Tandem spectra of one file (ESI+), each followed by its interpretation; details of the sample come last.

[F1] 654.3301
114.0801 | 415; 237.2029 | 404; 376.2999 | 508 "C27H38N+"; 393.0883 | 987; 525.1757 | 2396; 563.3699 | 440; 581.2413 | 10000 "C29H43O8P2+ (loss of C4H11N)"; 637.3054 | 3835 "C33H51O8P2+ (loss of NH3)"
639.4538 | 480
What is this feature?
Ion formula probably C33H54NO8P2+. Observed at 22.8 min.
Candidates for C33H50O8P2 [M+NH4]+, with the chance of each: 0.33 CC(C)(C)c1ccc(OP2(=O)OCC3(CO2)COP(=O)(Oc2ccc(C(C)(C)C)cc2C(C)(C)C)OC3)c(C(C)(C)C)c1; 0.67 other

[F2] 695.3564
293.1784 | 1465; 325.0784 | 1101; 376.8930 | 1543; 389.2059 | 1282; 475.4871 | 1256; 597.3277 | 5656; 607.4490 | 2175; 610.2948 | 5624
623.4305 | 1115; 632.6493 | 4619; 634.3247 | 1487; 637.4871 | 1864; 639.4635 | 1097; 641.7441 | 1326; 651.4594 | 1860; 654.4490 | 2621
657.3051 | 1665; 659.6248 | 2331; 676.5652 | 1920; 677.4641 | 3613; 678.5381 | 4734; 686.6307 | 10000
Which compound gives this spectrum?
Ion formula probably C35H57N2O8P2+. This ion alone may not settle the call. Much of the strong signal is not assigned to this ion. Observed at 22.8 min.

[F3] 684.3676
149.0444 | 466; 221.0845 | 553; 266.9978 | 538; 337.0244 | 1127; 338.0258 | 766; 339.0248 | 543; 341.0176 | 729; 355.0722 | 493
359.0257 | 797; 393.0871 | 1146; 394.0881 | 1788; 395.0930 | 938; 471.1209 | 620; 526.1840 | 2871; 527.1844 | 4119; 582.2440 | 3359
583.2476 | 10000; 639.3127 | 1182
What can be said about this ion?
Reads as siloxane background ion. This scan alone may not settle the call. Observed at 23.1 min.

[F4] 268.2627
95.0852 | 631 "C7H11+"; 97.1009 | 1108 "C7H13+"; 100.0754 | 514 "C5H10NO+"; 109.1009 | 612 "C8H13+"; 111.0803 | 395 "C7H11O+"; 111.1167 | 703 "C8H15+"; 114.0911 | 926 "C6H12NO+"; 121.1010 | 612 "C9H13+"
123.1167 | 492 "C9H15+"; 125.0960 | 421 "C8H13O+"; 128.1069 | 748 "C7H14NO+"; 135.1168 | 1086 "C10H15+"; 137.1323 | 374 "C10H17+"; 139.1116 | 422 "C9H15O+"; 142.1226 | 562 "C8H16NO+"; 149.1323 | 985
156.1382 | 438 "C9H18NO+"; 163.1480 | 652; 177.1638 | 500; 233.2263 | 3464 "C17H29+ (loss of H2O + NH3)"; 251.2368 | 3015 "C17H31O+ (loss of NH3)"; 268.2632 | 10000 "C17H34NO+ (precursor)"
Identity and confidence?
Tentatively the lipid FA 17:1 amide (C17H33NO, [M+H]+). Observed at 23.1 min.

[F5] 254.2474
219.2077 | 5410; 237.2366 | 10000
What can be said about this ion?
The ion is C16H32NO+. This scan alone may not settle the call. Much of the strong signal is not assigned to this ion. Observed at 23.2 min.

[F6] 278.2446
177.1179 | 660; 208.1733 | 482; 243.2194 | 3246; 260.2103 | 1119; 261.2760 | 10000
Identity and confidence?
Ion formula probably C16H33NNaO+. This ion alone may not settle the call. Observed at 23.4 min.

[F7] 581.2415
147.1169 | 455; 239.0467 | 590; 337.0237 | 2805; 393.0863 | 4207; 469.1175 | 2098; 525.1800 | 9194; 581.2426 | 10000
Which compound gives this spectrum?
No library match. Ranked ion formulas (unconfirmed): C29H43O8P2+ (100% of fragment height). Precursor loses C4H8 to 525.1800. Observed at 23.4 min.

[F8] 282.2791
95.0852 | 412 "C7H11+"; 97.1008 | 559 "C7H13+"; 100.0753 | 307 "C5H10NO+"; 109.1008 | 376 "C8H13+"; 111.0800 | 240 "C7H11O+"; 111.1167 | 472 "C8H15+"; 114.0911 | 526 "C6H12NO+"; 121.1010 | 295 "C9H13+"
123.1167 | 249 "C9H15+"; 128.1068 | 487 "C7H14NO+"; 135.1167 | 468 "C10H15+"; 139.1115 | 238 "C9H15O+"; 142.1225 | 393 "C8H16NO+"; 149.1322 | 563 "C11H17+"; 156.1381 | 302 "C9H18NO+"; 163.1478 | 356
170.1537 | 251 "C10H20NO+"; 191.1794 | 213; 198.1852 | 237 "C12H24NO+ (loss of C6H12)"; 247.2434 | 1300; 265.2541 | 1053; 282.2791 | 10000 "C18H36NO+ (precursor)"
Identity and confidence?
Likely formula C18H35NO ([M+H]+, ion C18H36NO+). Likely class: Fatty Acyls. Observed at 23.5 min.

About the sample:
Organism: Homo sapiens
MS platform: LTQ Orbitrap Velos
Run details: treatment: MERS-CoV delta16 mutant infection; time: 3 hours; material: Calu-3 2B4 cells; method: lipidomics, positive mode
Title: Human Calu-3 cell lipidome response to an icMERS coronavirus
